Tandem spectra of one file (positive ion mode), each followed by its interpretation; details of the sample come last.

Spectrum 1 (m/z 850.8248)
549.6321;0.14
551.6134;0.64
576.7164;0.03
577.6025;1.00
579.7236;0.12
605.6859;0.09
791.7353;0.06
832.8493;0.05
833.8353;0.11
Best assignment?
Ion formula probably C54H108NO5+. A better scan would help confirm this. RT 72.8 min.

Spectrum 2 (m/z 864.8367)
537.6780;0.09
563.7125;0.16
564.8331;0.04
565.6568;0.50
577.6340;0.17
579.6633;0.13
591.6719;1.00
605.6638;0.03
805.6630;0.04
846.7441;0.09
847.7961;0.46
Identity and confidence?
Ion formula probably C55H110NO5+. A better scan would help confirm this. RT 72.9 min.

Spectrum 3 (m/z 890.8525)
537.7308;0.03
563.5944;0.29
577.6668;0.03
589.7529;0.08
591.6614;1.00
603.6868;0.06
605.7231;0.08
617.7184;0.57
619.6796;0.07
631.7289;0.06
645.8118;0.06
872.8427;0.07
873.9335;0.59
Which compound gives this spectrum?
Ion formula probably C57H112NO5+. A better scan would help confirm this. RT 73.0 min.

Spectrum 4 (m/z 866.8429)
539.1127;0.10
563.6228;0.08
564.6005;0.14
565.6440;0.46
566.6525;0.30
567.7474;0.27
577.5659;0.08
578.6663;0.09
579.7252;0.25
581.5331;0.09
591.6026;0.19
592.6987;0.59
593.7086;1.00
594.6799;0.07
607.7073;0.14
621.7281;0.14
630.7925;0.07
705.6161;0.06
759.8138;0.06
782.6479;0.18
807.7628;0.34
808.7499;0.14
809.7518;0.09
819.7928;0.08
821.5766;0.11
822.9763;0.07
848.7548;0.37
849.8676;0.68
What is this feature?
Ion formula probably C55H110NO5+. The selected precursor is its M+2 isotope peak. RT 73.0 min.

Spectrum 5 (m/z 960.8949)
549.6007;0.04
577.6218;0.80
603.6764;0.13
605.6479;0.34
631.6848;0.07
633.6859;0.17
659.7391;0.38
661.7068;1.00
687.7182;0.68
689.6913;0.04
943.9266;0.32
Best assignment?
Ion formula probably C61H118NO6+. RT 73.1 min.

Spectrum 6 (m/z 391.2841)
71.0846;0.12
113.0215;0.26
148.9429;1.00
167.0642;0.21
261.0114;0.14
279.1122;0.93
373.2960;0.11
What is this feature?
Ion formula probably C24H39O4+. A better scan would help confirm this. Some main peaks are unassigned, so the spectrum may be mixed. RT 73.1 min.

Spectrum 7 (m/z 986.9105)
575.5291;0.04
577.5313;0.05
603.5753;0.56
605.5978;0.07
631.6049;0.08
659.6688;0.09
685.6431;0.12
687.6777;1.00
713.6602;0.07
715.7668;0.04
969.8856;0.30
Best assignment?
Composition C63H120NO6+; not identified further. RT 73.1 min.

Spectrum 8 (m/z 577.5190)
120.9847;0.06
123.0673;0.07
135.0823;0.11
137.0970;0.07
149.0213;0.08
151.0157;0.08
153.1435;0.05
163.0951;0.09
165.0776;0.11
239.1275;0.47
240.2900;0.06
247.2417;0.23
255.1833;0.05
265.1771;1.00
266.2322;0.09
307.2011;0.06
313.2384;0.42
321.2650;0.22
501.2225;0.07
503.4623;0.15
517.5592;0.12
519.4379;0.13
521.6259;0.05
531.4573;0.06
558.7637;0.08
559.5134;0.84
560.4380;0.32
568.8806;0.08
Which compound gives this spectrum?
Ion formula probably C37H69O4+. RT 73.2 min.

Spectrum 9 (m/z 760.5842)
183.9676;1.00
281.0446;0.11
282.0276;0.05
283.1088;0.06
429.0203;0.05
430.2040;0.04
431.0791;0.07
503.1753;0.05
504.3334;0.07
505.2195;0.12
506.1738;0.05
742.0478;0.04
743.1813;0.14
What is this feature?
Ion formula probably C42H83NO8P+. A better scan would help confirm this. Some main peaks are unassigned, so the spectrum may be mixed. RT 73.2 min.

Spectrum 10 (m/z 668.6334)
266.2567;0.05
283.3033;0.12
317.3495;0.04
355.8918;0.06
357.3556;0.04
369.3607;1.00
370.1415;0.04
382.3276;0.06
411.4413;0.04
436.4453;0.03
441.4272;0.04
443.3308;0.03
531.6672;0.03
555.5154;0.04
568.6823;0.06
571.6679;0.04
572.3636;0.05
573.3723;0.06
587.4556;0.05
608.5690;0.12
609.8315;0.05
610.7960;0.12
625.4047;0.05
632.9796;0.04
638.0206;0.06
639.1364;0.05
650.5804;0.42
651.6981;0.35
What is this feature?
Ion formula probably C45H82NO2+. RT 73.3 min.

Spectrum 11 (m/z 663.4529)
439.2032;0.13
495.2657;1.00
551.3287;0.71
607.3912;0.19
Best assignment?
[M+H]+ of C42H63O4P; best candidate, uncertain: Tris(2,4-di-tert-butylphenyl)phosphate, CC(C)(C)c1ccc(OP(=O)(Oc2ccc(C(C)(C)C)cc2C(C)(C)C)Oc2ccc(C(C)(C)C)cc2C(C)(C)C)c(C(C)(C)C)c1. Class: Organic phosphoric acids and derivatives. RT 73.4 min.
Candidates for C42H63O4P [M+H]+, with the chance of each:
Tris(2,4-di-tert-butylphenyl)phosphate, CC(C)(C)c1ccc(OP(=O)(Oc2ccc(C(C)(C)C)cc2C(C)(C)C)Oc2ccc(C(C)(C)C)cc2C(C)(C)C)c(C(C)(C)C)c1: 54%
tris(3,5-ditert-butylphenyl) phosphate, CC(C)(C)c1cc(OP(=O)(Oc2cc(C(C)(C)C)cc(C(C)(C)C)c2)Oc2cc(C(C)(C)C)cc(C(C)(C)C)c2)cc(C(C)(C)C)c1: 4%
not listed: 42%
Peak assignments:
439.2032 = C26H32O4P+
495.2657 = C30H40O4P+
551.3287 = C34H48O4P+
607.3912 = C38H56O4P+ (loss of C4H8)

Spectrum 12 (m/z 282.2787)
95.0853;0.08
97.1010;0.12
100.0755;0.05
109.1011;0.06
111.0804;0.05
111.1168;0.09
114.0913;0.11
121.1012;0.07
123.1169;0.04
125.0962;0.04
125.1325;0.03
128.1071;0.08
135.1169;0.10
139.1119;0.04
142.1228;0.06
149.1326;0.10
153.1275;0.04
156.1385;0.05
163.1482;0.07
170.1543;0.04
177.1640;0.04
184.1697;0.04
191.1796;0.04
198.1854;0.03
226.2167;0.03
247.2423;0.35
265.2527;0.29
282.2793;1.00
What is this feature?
Tentatively the lipid FA 18:1 amide (C18H35NO, [M+H]+). RT 73.4 min.
Peak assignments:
95.0853 = C7H11+
97.1010 = C7H13+
100.0755 = C5H10NO+
109.1011 = C8H13+
111.0804 = C7H11O+
111.1168 = C8H15+
114.0913 = C6H12NO+
121.1012 = C9H13+
123.1169 = C9H15+
125.0962 = C8H13O+
125.1325 = C9H17+
128.1071 = C7H14NO+
135.1169 = C10H15+
139.1119 = C9H15O+
142.1228 = C8H16NO+
149.1326 = C11H17+
153.1275 = C10H17O+
156.1385 = C9H18NO+
170.1543 = C10H20NO+
184.1697 = C11H22NO+ (loss of C7H14)
198.1854 = C12H24NO+ (loss of C6H12)
226.2167 = C14H28NO+ (loss of C4H8)
247.2423 = C18H31+ (loss of H2O + NH3)
265.2527 = C18H33O+ (loss of NH3)
282.2793 = C18H36NO+ precursor

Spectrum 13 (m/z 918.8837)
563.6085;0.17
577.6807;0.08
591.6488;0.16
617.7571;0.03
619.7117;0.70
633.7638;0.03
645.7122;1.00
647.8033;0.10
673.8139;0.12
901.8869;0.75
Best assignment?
Ion formula probably C59H116NO5+. RT 73.5 min.
Peak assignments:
619.7117 = C44H91+

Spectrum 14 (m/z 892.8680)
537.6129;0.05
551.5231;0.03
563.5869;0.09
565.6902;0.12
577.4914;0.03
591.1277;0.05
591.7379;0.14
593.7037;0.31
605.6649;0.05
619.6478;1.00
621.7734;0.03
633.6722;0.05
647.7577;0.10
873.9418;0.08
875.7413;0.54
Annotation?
Ion formula probably C57H114NO5+. A better scan would help confirm this. RT 73.5 min.

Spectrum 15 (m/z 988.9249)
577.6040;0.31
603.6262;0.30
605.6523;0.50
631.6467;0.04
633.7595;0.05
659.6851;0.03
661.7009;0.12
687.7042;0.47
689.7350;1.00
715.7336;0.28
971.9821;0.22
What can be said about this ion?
Ion formula probably C63H122NO6+. RT 73.6 min.

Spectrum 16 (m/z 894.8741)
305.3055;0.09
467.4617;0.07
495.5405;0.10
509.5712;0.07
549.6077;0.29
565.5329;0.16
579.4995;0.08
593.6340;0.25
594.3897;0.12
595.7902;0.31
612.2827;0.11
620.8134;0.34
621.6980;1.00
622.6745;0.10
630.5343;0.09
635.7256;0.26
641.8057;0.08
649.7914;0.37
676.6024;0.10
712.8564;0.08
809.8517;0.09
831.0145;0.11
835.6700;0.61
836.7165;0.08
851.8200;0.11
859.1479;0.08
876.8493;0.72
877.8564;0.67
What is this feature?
Ion formula probably C57H114NO5+. The selected precursor is its M+2 isotope peak. RT 73.7 min.

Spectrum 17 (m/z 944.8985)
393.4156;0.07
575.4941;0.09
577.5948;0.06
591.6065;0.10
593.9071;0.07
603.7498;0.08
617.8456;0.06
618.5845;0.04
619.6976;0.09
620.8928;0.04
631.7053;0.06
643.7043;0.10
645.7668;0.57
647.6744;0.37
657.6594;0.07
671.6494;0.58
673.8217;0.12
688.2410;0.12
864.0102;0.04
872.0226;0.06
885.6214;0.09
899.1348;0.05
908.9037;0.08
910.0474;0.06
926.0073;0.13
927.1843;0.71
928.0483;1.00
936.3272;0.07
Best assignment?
Ion formula probably C61H118NO5+. A better scan would help confirm this. RT 73.7 min.

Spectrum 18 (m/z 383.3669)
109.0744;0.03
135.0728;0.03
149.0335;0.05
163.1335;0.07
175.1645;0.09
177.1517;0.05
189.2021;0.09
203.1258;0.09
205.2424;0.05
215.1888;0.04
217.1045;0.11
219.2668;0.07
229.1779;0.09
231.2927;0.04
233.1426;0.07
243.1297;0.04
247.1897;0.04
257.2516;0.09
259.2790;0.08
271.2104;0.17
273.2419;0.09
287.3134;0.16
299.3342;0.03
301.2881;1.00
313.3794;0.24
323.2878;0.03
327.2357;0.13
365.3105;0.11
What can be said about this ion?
Ion formula probably C28H47+. RT 73.8 min.
Peak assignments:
301.2881 = C22H37+ (loss of C6H10)

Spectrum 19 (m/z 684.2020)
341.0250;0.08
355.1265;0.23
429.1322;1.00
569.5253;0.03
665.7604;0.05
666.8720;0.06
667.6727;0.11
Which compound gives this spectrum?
Likely siloxane background ion. A better scan would help confirm this. RT 74.0 min.

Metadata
Species: Homo sapiens
MS platform: LTQ Orbitrap Velos
Treatment: icMERS-CoV infection
Method: lipidomics, positive mode
Material: Calu-3 2B4 cells
Time: 12 hours
Data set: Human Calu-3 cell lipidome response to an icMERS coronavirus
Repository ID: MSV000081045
